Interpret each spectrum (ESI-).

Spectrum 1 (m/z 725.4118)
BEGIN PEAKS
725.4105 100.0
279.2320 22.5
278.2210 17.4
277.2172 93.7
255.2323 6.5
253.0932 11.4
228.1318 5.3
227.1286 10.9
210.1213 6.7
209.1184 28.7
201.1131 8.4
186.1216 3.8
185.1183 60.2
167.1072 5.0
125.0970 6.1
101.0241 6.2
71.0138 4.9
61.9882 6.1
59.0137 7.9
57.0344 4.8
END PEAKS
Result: Small ions: 125.0970 C8H13O-, 101.0241 C4H5O3-, 71.0138 C3H3O2-, 59.0137 C2H3O2-, 57.0344 C3H5O-. Collision energy 27.5.

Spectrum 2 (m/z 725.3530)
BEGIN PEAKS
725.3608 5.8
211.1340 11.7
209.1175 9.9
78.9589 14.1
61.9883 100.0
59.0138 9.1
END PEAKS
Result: Tentative composition C34H58ClO14-. Some main peaks are unassigned, so the spectrum may be mixed. Collision energy 27.5.

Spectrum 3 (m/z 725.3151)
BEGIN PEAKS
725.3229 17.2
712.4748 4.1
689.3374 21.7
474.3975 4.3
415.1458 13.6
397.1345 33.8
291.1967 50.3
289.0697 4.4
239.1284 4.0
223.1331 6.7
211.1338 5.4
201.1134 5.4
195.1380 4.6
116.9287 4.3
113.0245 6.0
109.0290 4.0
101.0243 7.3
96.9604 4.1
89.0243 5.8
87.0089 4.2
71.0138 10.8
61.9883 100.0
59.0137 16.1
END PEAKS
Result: Small ions: 113.0245 C5H5O3-, 101.0243 C4H5O3-, 89.0243 C3H5O3-, 71.0138 C3H3O2-, 59.0137 C2H3O2-. Collision energy 27.5.

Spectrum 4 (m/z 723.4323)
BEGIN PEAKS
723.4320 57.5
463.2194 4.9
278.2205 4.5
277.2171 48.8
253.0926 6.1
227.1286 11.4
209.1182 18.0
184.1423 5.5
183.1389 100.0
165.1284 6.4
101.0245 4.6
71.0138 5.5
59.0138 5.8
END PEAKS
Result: Tentative composition C39H63O12-. Collision energy 27.5.
Annotated peaks: 59.0138 = C2H3O2-; 71.0138 = C3H3O2-; 101.0245 = C4H5O3-; 165.1284 = C11H17O-; 183.1389 = C11H19O2-; 209.1182 = C12H17O3-; 227.1286 = C12H19O4-; 253.0926 = C9H17O8-; 277.2171 = C18H29O2-; 463.2194 = C21H35O11-; 723.4320 = C39H63O12- precursor

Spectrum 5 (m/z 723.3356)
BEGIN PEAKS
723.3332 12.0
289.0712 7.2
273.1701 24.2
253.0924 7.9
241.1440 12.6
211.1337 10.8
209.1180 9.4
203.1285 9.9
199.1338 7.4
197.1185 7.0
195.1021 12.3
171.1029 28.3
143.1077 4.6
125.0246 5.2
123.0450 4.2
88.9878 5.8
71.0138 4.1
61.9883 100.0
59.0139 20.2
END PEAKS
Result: Small ions: 171.1029 C9H15O3-, 125.0246 C6H5O3-, 59.0139 C2H3O2-. Collision energy 27.5.

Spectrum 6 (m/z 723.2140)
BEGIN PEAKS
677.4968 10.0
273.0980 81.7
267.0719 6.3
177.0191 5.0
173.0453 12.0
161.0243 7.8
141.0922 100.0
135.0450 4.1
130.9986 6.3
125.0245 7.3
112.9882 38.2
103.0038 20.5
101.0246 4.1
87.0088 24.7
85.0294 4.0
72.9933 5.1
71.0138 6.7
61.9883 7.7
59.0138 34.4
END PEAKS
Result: Tentative composition C33H39O18-. Collision energy 27.5.
Annotated peaks: 59.0138 = C2H3O2-; 71.0138 = C3H3O2-; 72.9933 = C2HO3-; 85.0294 = C4H5O2-; 87.0088 = C3H3O3-; 101.0246 = C4H5O3-; 103.0038 = C3H3O4-; 112.9882 = C4HO4-; 125.0245 = C6H5O3-; 130.9986 = C4H3O5-; 135.0450 = C8H7O2-; 141.0922 = C8H13O2-; 161.0243 = C9H5O3-; 173.0453 = C7H9O5-; 177.0191 = C9H5O4-; 267.0719 = C9H15O9-; 273.0980 = C12H17O7-

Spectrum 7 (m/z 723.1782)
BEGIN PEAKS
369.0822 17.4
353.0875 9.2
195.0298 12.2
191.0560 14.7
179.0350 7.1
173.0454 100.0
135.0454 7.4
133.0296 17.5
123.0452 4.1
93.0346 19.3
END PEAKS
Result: C32H35O19-; most likely C31H34O17 as [M+HCOO]-. No structure assigned. Collision energy 27.5.
Annotated peaks: 93.0346 = C6H5O-; 123.0452 = C7H7O2-; 133.0296 = C8H5O2-; 135.0454 = C8H7O2-; 173.0454 = C7H9O5-; 179.0350 = C9H7O4-; 191.0560 = C7H11O6-; 195.0298 = C9H7O5-; 353.0875 = C16H17O9-

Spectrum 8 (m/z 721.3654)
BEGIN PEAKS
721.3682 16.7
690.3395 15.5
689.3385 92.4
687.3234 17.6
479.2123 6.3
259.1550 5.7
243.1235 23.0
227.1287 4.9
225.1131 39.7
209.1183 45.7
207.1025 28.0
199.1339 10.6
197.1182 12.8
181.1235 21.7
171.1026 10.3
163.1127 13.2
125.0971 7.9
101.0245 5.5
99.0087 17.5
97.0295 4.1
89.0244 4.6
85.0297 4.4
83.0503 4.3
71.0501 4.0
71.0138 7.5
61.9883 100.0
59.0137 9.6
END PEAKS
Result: Tentative composition C34H57O16-. Collision energy 27.5.
Annotated peaks: 59.0137 = C2H3O2-; 71.0138 = C3H3O2-; 71.0501 = C4H7O-; 83.0503 = C5H7O-; 85.0297 = C4H5O2-; 89.0244 = C3H5O3-; 97.0295 = C5H5O2-; 99.0087 = C4H3O3-; 101.0245 = C4H5O3-; 125.0971 = C8H13O-; 163.1127 = C11H15O-; 171.1026 = C9H15O3-; 181.1235 = C11H17O2-; 197.1182 = C11H17O3-; 199.1339 = C11H19O3-; 207.1025 = C12H15O3-; 209.1183 = C12H17O3-; 225.1131 = C12H17O4-; 227.1287 = C12H19O4-; 243.1235 = C12H19O5-; 259.1550 = C13H23O5-; 687.3234 = C33H51O15- loss of CH6O; 689.3385 = C33H53O15- loss of CH4O; 721.3682 = C34H57O16- precursor

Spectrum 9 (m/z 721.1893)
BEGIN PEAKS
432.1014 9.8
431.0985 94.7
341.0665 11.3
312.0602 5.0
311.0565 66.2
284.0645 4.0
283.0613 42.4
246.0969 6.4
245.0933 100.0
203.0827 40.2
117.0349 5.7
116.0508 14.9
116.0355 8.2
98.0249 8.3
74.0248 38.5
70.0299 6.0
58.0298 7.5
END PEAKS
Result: Candidate ion formulas, none certain: C35H33N2O15- 0.44. Small ions: 116.0508 C8H6N-, 116.0355 C4H6NO3-, 98.0249 C4H4NO2-, 74.0248 C2H4NO2-, 70.0299 C3H4NO-, 58.0298 C2H4NO-. Commonly read as 74.0248 (glycinate), though other structures fit. Collision energy 27.5.

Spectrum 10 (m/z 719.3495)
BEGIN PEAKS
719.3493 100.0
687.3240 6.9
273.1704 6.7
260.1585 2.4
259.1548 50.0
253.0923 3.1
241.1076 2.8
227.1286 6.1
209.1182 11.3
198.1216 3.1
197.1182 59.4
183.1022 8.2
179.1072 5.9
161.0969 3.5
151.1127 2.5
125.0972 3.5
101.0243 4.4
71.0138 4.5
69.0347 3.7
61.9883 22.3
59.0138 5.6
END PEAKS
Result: Neutral losses: CH4O to 687.3240. Small ions: 125.0972 C8H13O-, 101.0243 C4H5O3-, 71.0138 C3H3O2-, 69.0347 C4H5O-, 59.0138 C2H3O2-. Collision energy 27.5.

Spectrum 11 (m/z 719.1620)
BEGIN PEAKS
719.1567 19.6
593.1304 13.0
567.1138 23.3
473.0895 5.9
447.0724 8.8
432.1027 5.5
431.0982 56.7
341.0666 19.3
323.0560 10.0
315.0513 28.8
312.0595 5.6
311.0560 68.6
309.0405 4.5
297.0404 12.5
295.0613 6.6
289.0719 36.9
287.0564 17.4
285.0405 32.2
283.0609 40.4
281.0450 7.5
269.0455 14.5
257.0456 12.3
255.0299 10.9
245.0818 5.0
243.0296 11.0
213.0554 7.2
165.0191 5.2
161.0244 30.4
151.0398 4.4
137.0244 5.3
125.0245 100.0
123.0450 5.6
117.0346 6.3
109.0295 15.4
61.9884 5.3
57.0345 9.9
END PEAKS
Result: C36H31O16-; most likely C36H32O16 as [M-H]-. No structure assigned. Collision energy 27.5.
Annotated peaks: 57.0345 = C3H5O-; 109.0295 = C6H5O2-; 117.0346 = C8H5O-; 123.0450 = C7H7O2-; 125.0245 = C6H5O3-; 137.0244 = C7H5O3-; 151.0398 = C8H7O3-; 161.0244 = C9H5O3-; 165.0191 = C8H5O4-; 213.0554 = C13H9O3-; 243.0296 = C13H7O5-; 245.0818 = C14H13O4-; 257.0456 = C14H9O5-; 269.0455 = C15H9O5-; 281.0450 = C16H9O5-; 283.0609 = C16H11O5-; 285.0405 = C15H9O6-; 287.0564 = C15H11O6-; 289.0719 = C15H13O6-; 295.0613 = C17H11O5-; 297.0404 = C16H9O6-; 309.0405 = C17H9O6-; 311.0560 = C17H11O6-; 315.0513 = C16H11O7-; 323.0560 = C18H11O6-; 341.0666 = C18H13O7-; 431.0982 = C21H19O10-; 447.0724 = C24H15O9-; 473.0895 = C26H17O9-; 567.1138 = C28H23O13-; 593.1304 = C30H25O13-; 719.1567 = C36H31O16- precursor

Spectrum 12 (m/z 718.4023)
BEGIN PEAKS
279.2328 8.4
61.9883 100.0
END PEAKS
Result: Candidate ion formulas, none certain: C35H60NO14- 0.88. Collision energy 27.5.

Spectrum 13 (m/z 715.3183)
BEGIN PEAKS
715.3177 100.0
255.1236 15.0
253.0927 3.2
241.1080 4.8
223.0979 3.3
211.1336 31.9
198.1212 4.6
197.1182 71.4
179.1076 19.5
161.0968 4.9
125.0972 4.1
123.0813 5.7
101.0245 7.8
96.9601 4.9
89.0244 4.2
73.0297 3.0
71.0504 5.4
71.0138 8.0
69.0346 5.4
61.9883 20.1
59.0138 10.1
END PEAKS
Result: Tentative composition C34H51O16-. Collision energy 27.5.
Annotated peaks: 59.0138 = C2H3O2-; 69.0346 = C4H5O-; 71.0138 = C3H3O2-; 71.0504 = C4H7O-; 73.0297 = C3H5O2-; 89.0244 = C3H5O3-; 101.0245 = C4H5O3-; 123.0813 = C8H11O-; 125.0972 = C8H13O-; 161.0968 = C11H13O-; 179.1076 = C11H15O2-; 197.1182 = C11H17O3-; 211.1336 = C12H19O3-; 223.0979 = C12H15O4-; 241.1080 = C12H17O5-; 253.0927 = C9H17O8-; 255.1236 = C13H19O5-; 715.3177 = C34H51O16- precursor

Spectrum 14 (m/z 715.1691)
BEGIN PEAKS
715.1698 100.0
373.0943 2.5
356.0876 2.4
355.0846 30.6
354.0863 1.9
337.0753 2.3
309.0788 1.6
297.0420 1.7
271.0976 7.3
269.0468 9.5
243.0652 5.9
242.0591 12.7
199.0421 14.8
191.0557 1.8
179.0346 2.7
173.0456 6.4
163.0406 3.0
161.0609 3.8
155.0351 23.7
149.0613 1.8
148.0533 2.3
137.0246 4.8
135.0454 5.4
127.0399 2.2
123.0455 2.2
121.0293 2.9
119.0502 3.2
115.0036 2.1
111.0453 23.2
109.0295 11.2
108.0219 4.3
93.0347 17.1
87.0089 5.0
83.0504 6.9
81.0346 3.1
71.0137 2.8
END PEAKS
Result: Small ions: 173.0456 C7H9O5-, 155.0351 C7H7O4-, 127.0399 C6H7O3-, 123.0455 C7H7O2-, 121.0293 C7H5O2-, 119.0502 C8H7O-, 115.0036 C4H3O4-, 111.0453 C6H7O2-, 109.0295 C6H5O2-, 93.0347 C6H5O-, 87.0089 C3H3O3-, 83.0504 C5H7O-, 81.0346 C5H5O-, 71.0137 C3H3O2-. Commonly read as 93.0347 (phenolate), though other structures fit. Collision energy 27.5.

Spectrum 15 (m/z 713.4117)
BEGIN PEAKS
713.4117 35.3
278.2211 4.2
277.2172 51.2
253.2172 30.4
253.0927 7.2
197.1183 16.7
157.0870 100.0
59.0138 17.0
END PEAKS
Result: Tentative composition C37H61O13-. Collision energy 27.5.
Annotated peaks: 59.0138 = C2H3O2-; 157.0870 = C8H13O3-; 197.1183 = C11H17O3-; 253.0927 = C9H17O8-; 253.2172 = C16H29O2-; 277.2172 = C18H29O2-; 713.4117 = C37H61O13- precursor

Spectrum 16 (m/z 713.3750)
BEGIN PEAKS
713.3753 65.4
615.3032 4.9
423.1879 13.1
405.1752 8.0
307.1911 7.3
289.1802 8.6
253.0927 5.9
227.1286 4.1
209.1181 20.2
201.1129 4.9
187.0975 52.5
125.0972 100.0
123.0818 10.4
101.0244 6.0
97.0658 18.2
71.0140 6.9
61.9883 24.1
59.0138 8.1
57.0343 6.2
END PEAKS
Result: Small ions: 125.0972 C8H13O-, 123.0818 C8H11O-, 101.0244 C4H5O3-, 97.0658 C6H9O-, 71.0140 C3H3O2-, 59.0138 C2H3O2-, 57.0343 C3H5O-. Collision energy 27.5.

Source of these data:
Species named by the depositors: Tamarindus indica
Instrument: Q Exactive
Data set: Reference metabolome of Tamarindus indica, several tissues, redundant spectra removed
